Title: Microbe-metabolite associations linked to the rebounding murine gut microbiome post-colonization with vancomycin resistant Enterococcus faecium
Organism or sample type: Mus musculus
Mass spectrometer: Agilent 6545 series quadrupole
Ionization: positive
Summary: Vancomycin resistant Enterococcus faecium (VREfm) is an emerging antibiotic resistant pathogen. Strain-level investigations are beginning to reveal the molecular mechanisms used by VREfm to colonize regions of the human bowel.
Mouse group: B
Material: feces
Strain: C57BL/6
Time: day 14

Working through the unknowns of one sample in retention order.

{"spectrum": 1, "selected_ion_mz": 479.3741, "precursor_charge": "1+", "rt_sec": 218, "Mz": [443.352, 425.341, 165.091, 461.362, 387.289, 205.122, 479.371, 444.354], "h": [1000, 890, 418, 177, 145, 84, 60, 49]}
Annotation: [M+H]+ of C29H50O5; a weak lead is Cc1c(C)c2c(c(C)c1O)CCC(C)(CCCC(C)CCCC(C)(O)CCC(O)C(C)(C)O)O2 or something close to it. Confidence 0.50.
Peak assignments: 165.091: C10H13O2+; 205.122: C13H17O2+; 425.341: C29H45O2+ (loss of 3 H2O); 443.352: C29H47O3+ (loss of 2 H2O); 461.362: C29H49O4+ (loss of H2O); 479.371: precursor
Chance of each structure for C29H50O5 [M+H]+: Cc1c(C)c2c(c(C)c1O)CCC(C)(CCCC(C)CCCC(C)(O)CCC(O)C(C)(C)O)O2 (0.18); Cc1c(C)c2c(c(C)c1O)CCC(C)(CCCC(CO)CCCC(CO)CCCC(C)CO)O2 (0.10); CCC(O)C(O)CCC(C)(O)CCCC(C)CCCC1(C)CCc2c(C)c(O)c(C)c(C)c2O1 (0.10); other (0.62)

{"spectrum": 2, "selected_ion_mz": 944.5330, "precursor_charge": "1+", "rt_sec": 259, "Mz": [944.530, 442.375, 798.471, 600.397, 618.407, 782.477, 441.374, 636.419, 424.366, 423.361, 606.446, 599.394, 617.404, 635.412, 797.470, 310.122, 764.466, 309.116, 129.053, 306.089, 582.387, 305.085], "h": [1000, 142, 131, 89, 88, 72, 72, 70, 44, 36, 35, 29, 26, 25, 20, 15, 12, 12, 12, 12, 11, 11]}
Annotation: Precursor loses C6H10O4 to 798.471, C6H10O5 to 782.477.

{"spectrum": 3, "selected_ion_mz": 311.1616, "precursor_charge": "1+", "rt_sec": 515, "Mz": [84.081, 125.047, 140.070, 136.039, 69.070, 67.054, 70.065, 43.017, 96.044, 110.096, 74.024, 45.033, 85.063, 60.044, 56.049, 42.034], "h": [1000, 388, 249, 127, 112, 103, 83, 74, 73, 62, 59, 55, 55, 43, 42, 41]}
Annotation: C15H23N2O5+; most likely C15H22N2O5 as [M+H]+. No structure assigned. Confidence 0.89.
Peak assignments: 42.034: C2H4N+; 43.017: C2H3O+; 45.033: C2H5O+; 56.049: C3H6N+; 60.044: C2H6NO+; 67.054: C5H7+; 69.070: C5H9+; 70.065: C4H8N+; 74.024: C2H4NO2+; 84.081: C5H10N+; 96.044: C5H6NO+; 110.096: C7H12N+; 125.047: C6H7NO2+•; 136.039: C7H6NO2+; 140.070: C7H10NO2+
Chance of each structure for C15H22N2O5 [M+H]+: COc1c(C)n(CCCCC(NC(C)=O)C(=O)O)ccc1=O (in silico) (0.10); COc1cn(CCCCC(NC(C)=O)C(=O)O)c(C)cc1=O (in silico) (0.03); other (0.87)

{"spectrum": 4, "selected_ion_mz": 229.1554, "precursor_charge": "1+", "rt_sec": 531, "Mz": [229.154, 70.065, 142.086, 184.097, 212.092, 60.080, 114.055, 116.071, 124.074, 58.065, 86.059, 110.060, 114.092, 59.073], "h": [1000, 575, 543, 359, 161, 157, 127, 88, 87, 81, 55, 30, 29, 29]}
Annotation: Likely Tmap, CC(C(=O)N1CCCC1C(=O)[O-])[N+](C)(C)C (C11H21N2O3, [M]+). Class: Carboxylic acids and derivatives. Confidence 0.77.
Peak assignments: 58.065: C3H8N+; 60.080: C3H10N+ protonated trimethylamine; 70.065: C4H8N+ pyrrolinium (proline/pyrrolidine immonium); 86.059: C4H8NO+; 110.060: C6H8NO+; 114.055: C5H8NO2+; 114.092: C6H12NO+; 116.071: C5H10NO2+; 142.086: C7H12NO2+ (loss of C4H9NO); 184.097: C9H14NO3+ (loss of C2H7N); 229.154: precursor
Chance of each structure for C11H20N2O3 [M]+: Tmap, CC(C(=O)N1CCCC1C(=O)[O-])[N+](C)(C)C (0.77); other (0.23)

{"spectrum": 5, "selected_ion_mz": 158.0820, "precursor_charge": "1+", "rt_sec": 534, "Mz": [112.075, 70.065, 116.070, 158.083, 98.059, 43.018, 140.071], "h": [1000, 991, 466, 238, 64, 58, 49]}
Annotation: Likely N-acetylproline, CC(=O)N1CCCC1C(=O)O (C7H11NO3, [M+H]+). Class: Carboxylic acids and derivatives. Confidence 0.82.
Peak assignments: 43.018: C2H3O+; 70.065: C4H8N+ pyrrolinium (proline/pyrrolidine immonium); 112.075: C6H10NO+ (loss of CH2O2); 116.070: C5H10NO2+ (loss of C2H2O); 140.071: C7H10NO2+ (loss of H2O)
Chance of each structure for C7H11NO3 [M+H]+: N-acetylproline, CC(=O)N1CCCC1C(=O)O (0.82); other (0.18)

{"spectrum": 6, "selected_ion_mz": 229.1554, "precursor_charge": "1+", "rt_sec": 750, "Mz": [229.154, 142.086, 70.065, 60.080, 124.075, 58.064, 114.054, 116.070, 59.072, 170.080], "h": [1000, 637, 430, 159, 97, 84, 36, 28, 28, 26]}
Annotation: [M]+ of C11H21N2O3; a weak lead is Tmap, CC(C(=O)N1CCCC1C(=O)[O-])[N+](C)(C)C or something close to it. Confidence 0.51.
Peak assignments: 58.064: C3H8N+; 60.080: C3H10N+; 70.065: C4H8N+; 114.054: C5H8NO2+; 116.070: C5H10NO2+; 124.075: C7H10NO+; 142.086: C7H12NO2+ (loss of C4H9NO); 170.080: C8H12NO3+ (loss of C3H9N); 229.154: precursor
Chance of each structure for C11H20N2O3 [M]+: Tmap, CC(C(=O)N1CCCC1C(=O)[O-])[N+](C)(C)C (0.41); other (0.59)

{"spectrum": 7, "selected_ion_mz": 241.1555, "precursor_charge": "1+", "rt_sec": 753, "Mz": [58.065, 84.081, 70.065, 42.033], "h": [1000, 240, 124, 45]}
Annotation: Composition C12H21N2O3+; not identified further. Confidence 0.99.
Peak assignments: 42.033: C2H4N+; 58.065: C3H8N+; 70.065: C4H8N+; 84.081: C5H10N+
Chance of each structure: N,N-dimethyl-prolyl-proline, C[N+]1(C)CCCC1C(=O)N1CCCC1C(=O)O as [M]+ (0.30); CN(C)CC1(C(=O)N2CCCC2C(=O)O)CC1 as [M+H]+ (in silico) (0.03); CN(C)CCC=CC(=O)N1CCCC1C(=O)O as [M+H]+ (in silico) (0.03); other (0.64)

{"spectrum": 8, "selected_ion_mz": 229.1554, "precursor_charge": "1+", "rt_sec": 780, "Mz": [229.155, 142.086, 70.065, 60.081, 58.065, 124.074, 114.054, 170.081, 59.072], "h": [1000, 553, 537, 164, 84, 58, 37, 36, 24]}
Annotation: [M]+ of C11H21N2O3; a weak lead is Tmap, CC(C(=O)N1CCCC1C(=O)[O-])[N+](C)(C)C or something close to it. Class: Carboxylic acids and derivatives. Confidence 0.51.
Peak assignments: 58.065: C3H8N+; 60.081: C3H10N+; 70.065: C4H8N+; 114.054: C5H8NO2+; 142.086: C7H12NO2+ (loss of C4H9NO); 170.081: C8H12NO3+ (loss of C3H9N); 229.155: precursor
Chance of each structure for C11H20N2O3 [M]+: Tmap, CC(C(=O)N1CCCC1C(=O)[O-])[N+](C)(C)C (0.44); other (0.56)

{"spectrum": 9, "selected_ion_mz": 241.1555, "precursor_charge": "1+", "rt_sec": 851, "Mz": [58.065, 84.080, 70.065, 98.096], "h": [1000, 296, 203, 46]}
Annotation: Composition C12H21N2O3+; not identified further. Confidence 0.99.
Peak assignments: 58.065: C3H8N+; 70.065: C4H8N+; 84.080: C5H10N+; 98.096: C6H12N+
Chance of each structure: N,N-dimethyl-prolyl-proline, C[N+]1(C)CCCC1C(=O)N1CCCC1C(=O)O as [M]+ (0.30); CN(C)CC1(C(=O)N2CCCC2C(=O)O)CC1 as [M+H]+ (in silico) (0.03); CN(C)CCC=CC(=O)N1CCCC1C(=O)O as [M+H]+ (in silico) (0.03); other (0.64)

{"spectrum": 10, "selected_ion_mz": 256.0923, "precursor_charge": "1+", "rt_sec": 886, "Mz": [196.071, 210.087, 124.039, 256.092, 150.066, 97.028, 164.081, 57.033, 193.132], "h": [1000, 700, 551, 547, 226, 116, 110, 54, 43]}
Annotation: Best ion formula, uncertain: C10H14N3O5+. Confidence 0.65.
Peak assignments: 57.033: C3H5O+; 97.028: C5H5O2+; 124.039: C6H6NO2+; 150.066: C7H8N3O+; 164.081: C8H10N3O+ (loss of C2H4O4); 196.071: C8H10N3O3+ (loss of C2H4O2); 210.087: C9H12N3O3+ (loss of CH2O2); 256.092: precursor

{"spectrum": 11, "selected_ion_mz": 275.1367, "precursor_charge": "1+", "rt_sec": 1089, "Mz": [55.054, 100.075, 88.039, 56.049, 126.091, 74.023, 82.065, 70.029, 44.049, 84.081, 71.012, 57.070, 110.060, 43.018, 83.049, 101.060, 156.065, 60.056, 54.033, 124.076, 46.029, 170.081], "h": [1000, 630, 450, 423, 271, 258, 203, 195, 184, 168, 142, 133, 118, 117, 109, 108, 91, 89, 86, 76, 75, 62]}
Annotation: Low-mass fragments fit 170.081 C8H12NO3+, 126.091 C7H12NO+, 124.076 C7H10NO+, 101.060 C5H9O2+, 100.075 C5H10NO+, 88.039 C3H6NO2+, 84.081 C5H10N+, 82.065 C5H8N+, 74.023 C2H4NO2+, 71.012 C3H3O2+, 70.029 C3H4NO+, 57.070 C4H9+, 56.049 C3H6N+, 55.054 C4H7+, 44.049 C2H6N+, 43.018 C2H3O+.

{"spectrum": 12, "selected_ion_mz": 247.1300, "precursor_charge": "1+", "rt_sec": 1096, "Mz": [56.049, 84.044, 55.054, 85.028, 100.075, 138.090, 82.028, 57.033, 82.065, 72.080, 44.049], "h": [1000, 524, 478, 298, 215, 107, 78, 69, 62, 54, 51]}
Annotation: Tentatively 2-(5-aminopentanoylamino)pentanedioic acid, NCCCCC(=O)NC(CCC(=O)O)C(=O)O (C10H18N2O5, [M+H]+). Class: Carboxylic acids and derivatives. Confidence 0.67.
Peak assignments: 44.049: C2H6N+; 55.054: C4H7+; 56.049: C3H6N+; 57.033: C3H5O+; 72.080: C4H10N+; 82.028: C4H4NO+; 82.065: C5H8N+; 84.044: C4H6NO+; 85.028: C4H5O2+; 100.075: C5H10NO+; 138.090: C8H12NO+
Chance of each structure for C10H18N2O5 [M+H]+: 2-(5-aminopentanoylamino)pentanedioic acid, NCCCCC(=O)NC(CCC(=O)O)C(=O)O (0.67); other (0.33)

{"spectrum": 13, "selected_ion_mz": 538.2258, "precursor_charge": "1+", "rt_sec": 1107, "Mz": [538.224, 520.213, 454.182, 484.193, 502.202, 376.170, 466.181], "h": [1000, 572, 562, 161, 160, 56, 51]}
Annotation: C21H36N3O13+; most likely C21H35N3O13 as [M+H]+. No structure assigned. Confidence 0.81.
Peak assignments: 376.170: C15H26N3O8+; 454.182: C20H28N3O9+ (loss of CH8O4); 466.181: C21H28N3O9+ (loss of H8O4); 484.193: C21H30N3O10+ (loss of 3 H2O); 502.202: C21H32N3O11+ (loss of 2 H2O); 520.213: C21H34N3O12+ (loss of H2O); 538.224: precursor
Chance of each structure for C21H35N3O13 [M+H]+: CC(C)C(NCC(=O)C(O)C(O)C(O)CO)C(=O)NC(CCC(=O)O)C(=O)NC(CCC(=O)O)C(=O)O (in silico) (0.17); other (0.83)

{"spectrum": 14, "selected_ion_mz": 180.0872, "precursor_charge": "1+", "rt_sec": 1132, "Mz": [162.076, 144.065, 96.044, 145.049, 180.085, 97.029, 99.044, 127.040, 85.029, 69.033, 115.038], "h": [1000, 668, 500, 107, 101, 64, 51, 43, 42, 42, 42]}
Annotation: [M+H]+ of C6H13NO5; probably Glucosamine, NC1C(O)OC(CO)C(O)C1O or a near isomer. Class: Organooxygen compounds. Confidence 0.71.
Peak assignments: 69.033: C4H5O+; 85.029: C4H5O2+ (loss of C2H9NO3); 96.044: C5H6NO+ (loss of CH8O4); 97.029: C5H5O2+ (loss of CH9NO3); 99.044: C5H7O2+ (loss of CH7NO3); 115.038: C5H7O3+ (loss of CH7NO2); 144.065: C6H10NO3+ (loss of 2 H2O); 145.049: C6H9O4+ (loss of H2O + NH3); 162.076: C6H12NO4+ (loss of H2O); 180.085: precursor
Chance of each structure for C6H13NO5 [M+H]+: Glucosamine, NC1C(O)OC(CO)C(O)C1O (0.46); 3-amino-3-deoxy-glucopyranose, NC1C(O)C(O)OC(CO)C1O (0.17); 2-amino-3,4,5,6-tetrahydroxyhexanal, NC(C=O)C(O)C(O)C(O)CO (0.07); 1-amino-3,4,5,6-tetrahydroxyhexan-2-one, NCC(=O)C(O)C(O)C(O)CO (0.06); other (0.24)

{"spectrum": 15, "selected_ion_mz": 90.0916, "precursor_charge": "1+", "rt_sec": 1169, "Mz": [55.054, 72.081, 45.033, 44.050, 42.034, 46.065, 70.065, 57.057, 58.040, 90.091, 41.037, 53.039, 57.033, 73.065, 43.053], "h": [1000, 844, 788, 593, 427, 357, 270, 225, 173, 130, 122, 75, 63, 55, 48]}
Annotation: Tentatively Dimethylethanolamine, CN(C)CCO (C4H11NO, [M+H]+). Confidence 0.57.
Peak assignments: 42.034: C2H4N+ (loss of C2H8O); 43.053: C3H7+ (loss of CH5NO); 44.050: C2H6N+ (loss of C2H6O); 45.033: C2H5O+ (loss of C2H7N); 46.065: C2H8N+ (loss of C2H4O); 55.054: C4H7+ (loss of H2O + NH3); 72.081: C4H10N+ (loss of H2O); 73.065: C4H9O+ (loss of NH3); 90.091: precursor
Chance of each structure for C4H11NO [M+H]+: Dimethylethanolamine, CN(C)CCO (0.57); 3-aminobutan-2-ol, CC(N)C(C)O (0.15); other (0.28)

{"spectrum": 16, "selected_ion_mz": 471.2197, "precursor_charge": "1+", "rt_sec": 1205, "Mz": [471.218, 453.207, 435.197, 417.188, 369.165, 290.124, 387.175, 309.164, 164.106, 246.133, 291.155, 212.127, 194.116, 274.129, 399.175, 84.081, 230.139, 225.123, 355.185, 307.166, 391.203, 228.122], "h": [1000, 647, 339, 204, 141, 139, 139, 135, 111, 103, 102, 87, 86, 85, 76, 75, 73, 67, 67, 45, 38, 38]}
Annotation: [M+H]+ of C18H34N2O12; a weak lead is O=C(O)C(CCCCNCC(=O)C(O)C(O)C(O)CO)NCC(=O)C(O)C(O)C(O)CO or something close to it. Confidence 0.51.
Peak assignments: 84.081: C5H10N+; 164.106: C10H14NO+; 212.127: C11H18NO3+; 225.123: C11H17N2O3+; 228.122: C11H18NO4+; 230.139: C11H20NO4+; 246.133: C11H20NO5+; 290.124: C15H18N2O4+•; 291.155: C12H23N2O6+; 309.164: C12H25N2O7+; 355.185: C17H27N2O6+; 369.165: C17H25N2O7+; 387.175: C17H27N2O8+ (loss of CH8O4); 399.175: C18H27N2O8+ (loss of H8O4); 435.197: C18H31N2O10+ (loss of 2 H2O); 453.207: C18H33N2O11+ (loss of H2O); 471.218: precursor
Chance of each structure for C18H34N2O12 [M+H]+: O=C(O)C(CCCCNCC(=O)C(O)C(O)C(O)CO)NCC(=O)C(O)C(O)C(O)CO (0.18); NC(CCCCNCC1(O)OCC(O)C(OC2OC(CO)C(O)C(O)C2O)C1O)C(=O)O (0.12); NC(CCCCNCC(=O)C(O)C(OC1OC(CO)C(O)C(O)C1O)C(O)CO)C(=O)O (0.08); other (0.62)

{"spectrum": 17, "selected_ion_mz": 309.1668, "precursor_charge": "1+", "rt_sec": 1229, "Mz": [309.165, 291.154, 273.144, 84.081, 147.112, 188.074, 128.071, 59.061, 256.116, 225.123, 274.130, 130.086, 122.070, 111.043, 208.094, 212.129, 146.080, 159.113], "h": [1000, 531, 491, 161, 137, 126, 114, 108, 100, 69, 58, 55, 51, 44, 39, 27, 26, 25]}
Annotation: [M+H]+ of C12H24N2O7; a weak lead is fructosyl-lysine, NC(CCCCNCC(=O)C(O)C(O)C(O)CO)C(=O)O or something close to it. Class: Carboxylic acids and derivatives. Confidence 0.52.
Peak assignments: 59.061: C2H7N2+; 84.081: C5H10N+; 111.043: C6H7O2+; 128.071: C6H10NO2+; 130.086: C6H12NO2+; 146.080: C6H12NO3+; 147.112: C6H15N2O2+; 159.113: C7H15N2O2+; 225.123: C11H17N2O3+ (loss of CH8O4); 273.144: C12H21N2O5+ (loss of 2 H2O); 291.154: C12H23N2O6+ (loss of H2O); 309.165: precursor
Chance of each structure for C12H24N2O7 [M+H]+: fructosyl-lysine, NC(CCCCNCC(=O)C(O)C(O)C(O)CO)C(=O)O (0.46); NCCCCC(NCC1(O)OC(CO)C(O)C1O)C(=O)O (0.05); NCCCCC(NCC(=O)C(O)C(O)C(O)CO)C(=O)O (0.05); other (0.44)

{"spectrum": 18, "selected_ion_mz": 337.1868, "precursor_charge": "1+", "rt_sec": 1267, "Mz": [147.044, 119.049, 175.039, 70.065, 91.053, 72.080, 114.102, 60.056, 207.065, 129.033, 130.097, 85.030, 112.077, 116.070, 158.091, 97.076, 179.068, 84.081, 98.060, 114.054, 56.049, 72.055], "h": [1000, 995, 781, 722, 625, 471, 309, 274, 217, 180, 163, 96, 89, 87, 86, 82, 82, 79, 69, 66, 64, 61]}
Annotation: Likely Sinapoylagmatine, COc1cc(C=CC(=O)NCCCCN=C(N)N)cc(OC)c1O (C16H24N4O4, [M+H]+). Confidence 0.72.
Peak assignments: 56.049: C3H6N+; 70.065: C4H8N+; 72.080: C4H10N+; 84.081: C5H10N+; 91.053: C7H7+ benzyl/tropylium; 97.076: C5H9N2+; 98.060: C5H8NO+; 114.054: C5H8NO2+; 114.102: C5H12N3+ from *CCCCN=C(N)N; 116.070: C5H10NO2+; 119.049: C8H7O+; 129.033: C9H5O+; 130.097: C5H12N3O+; 147.044: C9H7O2+ coumaroyl acylium; 158.091: C6H12N3O2+; 175.039: C10H7O3+; 207.065: C11H11O4+ from *C(=O)C=Cc1cc(OC)c(O)c(OC)c1
Chance of each structure for C16H24N4O4 [M+H]+: Sinapoylagmatine, COc1cc(C=CC(=O)NCCCCN=C(N)N)cc(OC)c1O (0.72); other (0.28)

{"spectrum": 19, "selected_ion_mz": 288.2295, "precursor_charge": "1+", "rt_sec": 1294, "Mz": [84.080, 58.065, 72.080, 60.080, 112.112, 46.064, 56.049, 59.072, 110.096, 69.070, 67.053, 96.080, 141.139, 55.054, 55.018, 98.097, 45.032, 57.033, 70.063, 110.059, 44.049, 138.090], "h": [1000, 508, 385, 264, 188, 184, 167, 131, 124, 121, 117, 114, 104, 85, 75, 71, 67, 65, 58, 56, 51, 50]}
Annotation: Best ion formula, uncertain: C14H30N3O3+. Confidence 0.54.
Peak assignments: 44.049: C2H6N+; 45.032: C2H5O+; 46.064: C2H8N+; 55.018: C3H3O+; 55.054: C4H7+; 56.049: C3H6N+; 57.033: C3H5O+; 58.065: C3H8N+; 60.080: C3H10N+; 67.053: C5H7+; 69.070: C5H9+; 72.080: C4H10N+; 84.080: C5H10N+; 96.080: C6H10N+; 98.097: C6H12N+; 110.059: C6H8NO+; 110.096: C7H12N+; 112.112: C7H14N+

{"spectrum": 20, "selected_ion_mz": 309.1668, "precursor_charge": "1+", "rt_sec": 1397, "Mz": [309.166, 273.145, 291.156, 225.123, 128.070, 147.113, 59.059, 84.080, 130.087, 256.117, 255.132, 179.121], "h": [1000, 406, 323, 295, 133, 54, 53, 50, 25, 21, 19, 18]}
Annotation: Tentatively fructosyl-lysine, NC(CCCCNCC(=O)C(O)C(O)C(O)CO)C(=O)O (C12H24N2O7, [M+H]+).

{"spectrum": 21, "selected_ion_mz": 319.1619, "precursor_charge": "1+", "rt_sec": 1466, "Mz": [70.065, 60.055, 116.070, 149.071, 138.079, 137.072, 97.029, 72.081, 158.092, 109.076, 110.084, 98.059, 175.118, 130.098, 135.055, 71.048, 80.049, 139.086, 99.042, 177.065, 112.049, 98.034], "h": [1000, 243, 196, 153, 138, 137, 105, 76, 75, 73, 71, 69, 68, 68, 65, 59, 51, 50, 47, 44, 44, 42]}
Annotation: C12H23N4O6+; most likely C12H22N4O6 as [M+H]+. No structure assigned. Class: Carboxylic acids and derivatives. A better scan would help confirm this. Confidence 0.82.
Peak assignments: 70.065: C4H8N+; 71.048: C4H7O+; 72.081: C4H10N+; 80.049: C5H6N+; 97.029: C5H5O2+; 98.059: C5H8NO+; 109.076: C6H9N2+; 116.070: C5H10NO2+; 130.098: C5H12N3O+; 135.055: C7H7N2O+; 137.072: C7H9N2O+; 138.079: C7H10N2O+•; 139.086: C7H11N2O+; 149.071: C8H9N2O+; 158.092: C6H12N3O2+; 175.118: C6H15N4O2+; 177.065: C9H9N2O2+
Chance of each structure for C12H22N4O6 [M+H]+: Imidazolone A, NC(CCCN=C1NC(=O)C(CC(O)C(O)CO)N1)C(=O)O (0.29); NC1=NC(CC(O)C(O)CO)C(=O)N1CCCC(N)C(=O)O (0.09); N=C1NC(=O)C(CC(O)C(O)CO)N1CCCC(N)C(=O)O (0.06); CC1(O)NC(=NCCCC(N)C(=O)O)NC(C)(C(=O)O)C1O (0.03); other (0.53)

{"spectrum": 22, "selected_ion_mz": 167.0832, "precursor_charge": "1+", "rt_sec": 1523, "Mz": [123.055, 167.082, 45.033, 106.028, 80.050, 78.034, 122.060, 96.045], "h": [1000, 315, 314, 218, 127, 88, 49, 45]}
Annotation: C8H11N2O2+; most likely C8H10N2O2 as [M+H]+. No structure assigned. Confidence 0.88.
Peak assignments: 45.033: C2H5O+; 78.034: C5H4N+ (loss of C3H7NO2); 80.050: C5H6N+ (loss of C3H5NO2); 96.045: C5H6NO+ (loss of C3H5NO); 106.028: C6H4NO+ (loss of C2H7NO); 122.060: C7H8NO+ (loss of CH3NO); 123.055: C6H7N2O+ (loss of C2H4O); 167.082: precursor
